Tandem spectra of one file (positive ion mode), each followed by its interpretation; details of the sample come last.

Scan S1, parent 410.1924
136.075 ... 100 C8H10NO+
86.096 ... 16 C5H12N+
249.159 ... 13 C14H21N2O2+
244.130 ... 13
137.079 ... 10
110.073 ... 8
297.109 ... 7
234.099 ... 6
147.076 ... 6 C5H11N2O3+
115.084 ... 5
84.045 ... 5 C4H6NO+
126.054 ... 5 C6H8NO2+
-> Best ion formula, uncertain: C19H28N3O7+. (p = 0.52). Elutes at 138 s.
Candidates for C19H27N3O7 [M+H]+, with the chance of each: Tyr-Leu-Asp, CC(C)CC(NC(=O)C(N)Cc1ccc(O)cc1)C(=O)NC(CC(=O)O)C(=O)O 0.13; Leu-Tyr-Asp, CC(C)CC(N)C(=O)NC(Cc1ccc(O)cc1)C(=O)NC(CC(=O)O)C(=O)O 0.09; Tyr-Asp-Leu, CC(C)CC(NC(=O)C(CC(=O)O)NC(=O)C(N)Cc1ccc(O)cc1)C(=O)O 0.07; Tyr-Asp-Ile, CCC(C)C(NC(=O)C(CC(=O)O)NC(=O)C(N)Cc1ccc(O)cc1)C(=O)O 0.04; Ile-Tyr-Asp, CCC(C)C(N)C(=O)NC(Cc1ccc(O)cc1)C(=O)NC(CC(=O)O)C(=O)O 0.03; other 0.64

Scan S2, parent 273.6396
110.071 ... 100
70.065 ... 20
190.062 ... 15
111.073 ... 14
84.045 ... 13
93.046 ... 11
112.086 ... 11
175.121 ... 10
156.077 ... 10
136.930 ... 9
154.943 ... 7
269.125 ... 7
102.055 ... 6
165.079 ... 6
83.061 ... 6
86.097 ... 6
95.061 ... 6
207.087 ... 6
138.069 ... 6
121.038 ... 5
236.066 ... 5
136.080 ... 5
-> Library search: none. No formula scored well. By mass alone: 70.065 C4H8N+. Possible markers: 70.065 (proline immonium). Elutes at 30 s.

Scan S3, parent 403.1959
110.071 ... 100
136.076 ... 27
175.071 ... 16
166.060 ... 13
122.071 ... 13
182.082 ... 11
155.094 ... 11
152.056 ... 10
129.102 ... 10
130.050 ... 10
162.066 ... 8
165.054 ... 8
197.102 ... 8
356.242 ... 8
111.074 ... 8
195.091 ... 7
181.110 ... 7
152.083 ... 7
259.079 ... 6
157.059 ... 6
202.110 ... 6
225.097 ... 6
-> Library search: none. Candidate ion formulas, none certain: C20H27N4O5+ (92% of fragment height). Elutes at 31 s.

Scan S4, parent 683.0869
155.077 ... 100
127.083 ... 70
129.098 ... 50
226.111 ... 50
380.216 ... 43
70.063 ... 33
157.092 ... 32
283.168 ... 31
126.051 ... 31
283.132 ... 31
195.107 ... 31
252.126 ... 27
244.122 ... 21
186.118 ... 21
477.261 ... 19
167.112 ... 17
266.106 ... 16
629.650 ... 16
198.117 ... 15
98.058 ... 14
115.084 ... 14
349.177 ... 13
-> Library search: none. No formula scored well. By mass alone: 70.063 C4H8N+. Possible markers: 70.063 (proline immonium). Elutes at 164 s.

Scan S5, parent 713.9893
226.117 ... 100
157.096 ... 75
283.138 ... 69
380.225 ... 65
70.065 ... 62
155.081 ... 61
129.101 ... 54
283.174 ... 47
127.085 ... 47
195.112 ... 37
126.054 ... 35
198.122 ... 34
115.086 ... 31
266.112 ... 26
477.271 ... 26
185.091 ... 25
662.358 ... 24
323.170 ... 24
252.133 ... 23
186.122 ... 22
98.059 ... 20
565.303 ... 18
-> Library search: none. No formula scored well. By mass alone: 115.086 C5H11N2O+, 70.065 C4H8N+. Possible markers: 70.065 (proline immonium). Elutes at 174 s.

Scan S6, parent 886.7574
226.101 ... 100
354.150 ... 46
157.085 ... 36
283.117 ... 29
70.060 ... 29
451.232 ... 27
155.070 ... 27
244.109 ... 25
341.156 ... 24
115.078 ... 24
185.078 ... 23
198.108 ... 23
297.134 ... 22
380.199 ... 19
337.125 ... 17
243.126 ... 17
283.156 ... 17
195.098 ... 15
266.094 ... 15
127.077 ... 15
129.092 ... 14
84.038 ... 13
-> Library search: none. No formula scored well. By mass alone: 129.092 C7H13O2+, 127.077 C7H11O2+. Elutes at 182 s.

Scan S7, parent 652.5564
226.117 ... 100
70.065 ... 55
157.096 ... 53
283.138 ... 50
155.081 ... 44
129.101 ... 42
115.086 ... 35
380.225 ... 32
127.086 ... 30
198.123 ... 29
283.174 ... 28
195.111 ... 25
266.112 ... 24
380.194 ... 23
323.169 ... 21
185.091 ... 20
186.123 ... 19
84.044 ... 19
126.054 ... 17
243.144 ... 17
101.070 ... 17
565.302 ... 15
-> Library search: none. No formula scored well. By mass alone: 115.086 C5H11N2O+, 101.070 C4H9N2O+, 70.065 C4H8N+. Possible markers: 70.065 (proline immonium). Elutes at 174 s.

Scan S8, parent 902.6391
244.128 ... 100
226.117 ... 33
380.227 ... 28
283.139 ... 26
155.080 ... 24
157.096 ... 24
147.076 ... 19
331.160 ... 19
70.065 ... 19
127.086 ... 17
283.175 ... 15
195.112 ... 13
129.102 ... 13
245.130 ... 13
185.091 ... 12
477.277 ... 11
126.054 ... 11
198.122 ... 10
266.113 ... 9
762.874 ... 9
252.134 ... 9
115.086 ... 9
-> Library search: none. No formula scored well. By mass alone: 115.086 C5H11N2O+, 70.065 C4H8N+. Possible markers: 70.065 (proline immonium). Elutes at 173 s.

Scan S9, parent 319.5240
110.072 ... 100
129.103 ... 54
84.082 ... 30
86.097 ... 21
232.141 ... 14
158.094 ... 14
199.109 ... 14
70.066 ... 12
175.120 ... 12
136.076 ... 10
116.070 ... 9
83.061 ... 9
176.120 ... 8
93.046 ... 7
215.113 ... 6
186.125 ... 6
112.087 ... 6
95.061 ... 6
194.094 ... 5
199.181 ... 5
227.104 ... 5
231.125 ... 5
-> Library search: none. No formula scored well. By mass alone: 116.070 C5H10NO2+, 95.061 C5H7N2+, 86.097 C5H12N+, 84.082 C5H10N+, 83.061 C4H7N2+, 70.066 C4H8N+. Possible markers: 86.097 (leucine or isoleucine immonium), 84.082 (lysine or pipecolate immonium). Elutes at 145 s.

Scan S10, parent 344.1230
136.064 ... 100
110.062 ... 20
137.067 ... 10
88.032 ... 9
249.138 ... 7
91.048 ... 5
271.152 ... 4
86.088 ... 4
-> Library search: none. Candidate ion formulas, none certain: C15H20F2N3O2S+ (89% of fragment height). Elutes at 179 s.

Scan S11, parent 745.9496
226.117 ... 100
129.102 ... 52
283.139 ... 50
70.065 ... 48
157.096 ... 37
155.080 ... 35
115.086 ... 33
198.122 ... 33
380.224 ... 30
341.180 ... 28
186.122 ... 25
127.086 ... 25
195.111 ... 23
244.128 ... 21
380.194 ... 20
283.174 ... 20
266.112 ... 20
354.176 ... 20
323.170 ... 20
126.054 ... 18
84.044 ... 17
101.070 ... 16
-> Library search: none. No formula scored well. By mass alone: 115.086 C5H11N2O+, 101.070 C4H9N2O+, 70.065 C4H8N+. Possible markers: 70.065 (proline immonium). Elutes at 175 s.

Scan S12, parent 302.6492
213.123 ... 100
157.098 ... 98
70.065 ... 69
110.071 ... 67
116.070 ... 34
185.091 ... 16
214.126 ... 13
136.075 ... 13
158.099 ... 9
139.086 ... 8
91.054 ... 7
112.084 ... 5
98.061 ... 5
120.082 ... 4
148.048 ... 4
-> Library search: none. No formula scored well. By mass alone: 70.065 C4H8N+. Possible markers: 70.065 (proline immonium). Elutes at 32 s.

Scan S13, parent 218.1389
85.029 ... 100 C4H5O2+
131.001 ... 12
144.103 ... 10 C7H14NO2+ (C3H6O2 lost)
110.071 ... 5
149.012 ... 5
218.136 ... 5 C10H20NO4+ precursor
118.918 ... 4
-> Best ion formula, uncertain: C10H20NO4+. (p = 0.73). Elutes at 30 s.

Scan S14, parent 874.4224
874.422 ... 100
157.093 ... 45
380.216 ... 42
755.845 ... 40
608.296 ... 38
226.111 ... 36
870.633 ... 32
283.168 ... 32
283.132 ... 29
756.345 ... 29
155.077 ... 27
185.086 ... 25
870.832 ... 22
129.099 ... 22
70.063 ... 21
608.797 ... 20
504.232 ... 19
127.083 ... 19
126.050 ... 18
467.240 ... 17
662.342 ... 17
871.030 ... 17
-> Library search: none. No formula scored well. By mass alone: 70.063 C4H8N+. Possible markers: 70.063 (proline immonium). Elutes at 164 s.

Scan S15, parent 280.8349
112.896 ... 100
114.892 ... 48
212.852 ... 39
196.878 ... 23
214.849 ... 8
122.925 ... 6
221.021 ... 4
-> Likely inorganic or metal-containing ion. (p = 0.80). Elutes at 14 s.

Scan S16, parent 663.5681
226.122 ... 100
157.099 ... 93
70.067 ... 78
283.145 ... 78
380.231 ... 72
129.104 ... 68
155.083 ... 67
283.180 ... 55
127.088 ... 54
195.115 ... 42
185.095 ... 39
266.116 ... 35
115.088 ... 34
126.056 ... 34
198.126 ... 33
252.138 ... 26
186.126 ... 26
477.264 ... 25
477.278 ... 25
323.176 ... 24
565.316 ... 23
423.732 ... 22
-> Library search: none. Candidate ion formulas, none certain: C40H75N2O5+ (82% of fragment height). By mass alone: 126.056 C6H8NO2+, 115.088 C5H11N2O+, 70.067 C4H8N+. Possible markers: 70.067 (proline immonium). Elutes at 170 s.

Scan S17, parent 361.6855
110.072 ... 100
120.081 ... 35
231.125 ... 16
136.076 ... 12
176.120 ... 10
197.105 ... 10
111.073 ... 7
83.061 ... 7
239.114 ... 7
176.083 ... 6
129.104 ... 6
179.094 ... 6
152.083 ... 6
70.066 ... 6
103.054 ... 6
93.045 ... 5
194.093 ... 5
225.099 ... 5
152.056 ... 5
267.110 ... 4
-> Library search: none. No formula scored well. By mass alone: 120.081 C8H10N+, 83.061 C4H7N2+, 70.066 C4H8N+. Possible markers: 120.081 (phenylalanine immonium). Elutes at 144 s.

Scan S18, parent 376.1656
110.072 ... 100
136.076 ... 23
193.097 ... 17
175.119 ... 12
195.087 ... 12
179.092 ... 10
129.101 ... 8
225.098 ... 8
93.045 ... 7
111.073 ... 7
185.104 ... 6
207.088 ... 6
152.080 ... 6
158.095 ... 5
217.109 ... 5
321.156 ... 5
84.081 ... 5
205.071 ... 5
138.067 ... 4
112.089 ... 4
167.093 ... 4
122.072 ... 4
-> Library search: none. Candidate ion formulas, none certain: C22H22N3O3+ (91% of fragment height). Elutes at 27 s.

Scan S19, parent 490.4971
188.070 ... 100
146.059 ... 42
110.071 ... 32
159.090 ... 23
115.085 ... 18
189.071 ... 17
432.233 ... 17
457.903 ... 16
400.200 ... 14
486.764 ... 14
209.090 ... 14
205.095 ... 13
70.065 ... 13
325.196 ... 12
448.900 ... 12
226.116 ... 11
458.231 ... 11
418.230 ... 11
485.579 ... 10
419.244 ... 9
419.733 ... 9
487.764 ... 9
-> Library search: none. No formula scored well. By mass alone: 115.085 C5H11N2O+, 70.065 C4H8N+. Elutes at 188 s.

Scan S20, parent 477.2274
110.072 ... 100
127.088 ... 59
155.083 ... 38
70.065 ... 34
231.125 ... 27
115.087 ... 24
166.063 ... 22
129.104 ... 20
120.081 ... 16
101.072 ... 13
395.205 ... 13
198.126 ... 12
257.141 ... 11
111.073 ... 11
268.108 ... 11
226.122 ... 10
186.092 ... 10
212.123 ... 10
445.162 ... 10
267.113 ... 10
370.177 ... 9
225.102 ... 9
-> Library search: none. No formula scored well. By mass alone: 115.087 C5H11N2O+, 101.072 C4H9N2O+, 70.065 C4H8N+. Possible markers: 70.065 (proline immonium). Elutes at 159 s.

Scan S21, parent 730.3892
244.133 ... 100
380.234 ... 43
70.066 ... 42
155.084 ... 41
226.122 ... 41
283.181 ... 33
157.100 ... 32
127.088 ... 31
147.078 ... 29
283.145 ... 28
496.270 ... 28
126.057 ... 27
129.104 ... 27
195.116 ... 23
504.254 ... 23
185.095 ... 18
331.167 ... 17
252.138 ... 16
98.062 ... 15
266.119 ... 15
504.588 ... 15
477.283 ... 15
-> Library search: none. No formula scored well. By mass alone: 98.062 C5H8NO+, 70.066 C4H8N+. Possible markers: 70.066 (proline immonium). Elutes at 171 s.

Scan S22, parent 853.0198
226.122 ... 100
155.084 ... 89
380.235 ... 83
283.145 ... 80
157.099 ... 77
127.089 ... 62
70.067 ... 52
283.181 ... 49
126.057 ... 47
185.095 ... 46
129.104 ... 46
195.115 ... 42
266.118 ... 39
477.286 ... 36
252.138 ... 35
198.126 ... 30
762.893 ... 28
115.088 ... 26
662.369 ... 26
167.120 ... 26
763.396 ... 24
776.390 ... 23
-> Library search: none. No formula scored well. By mass alone: 115.088 C5H11N2O+, 70.067 C4H8N+. Possible markers: 70.067 (proline immonium). Elutes at 172 s.

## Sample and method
Organism or sample type: Homo sapiens
MS platform: maXis
Preparation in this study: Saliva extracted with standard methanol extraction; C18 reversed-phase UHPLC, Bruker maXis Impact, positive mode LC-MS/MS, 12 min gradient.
Sample metadata: material: saliva; extract: methanol; treatment: after tooth brushing; time: time point 9
Title: SEED - Saliva Metabolomics
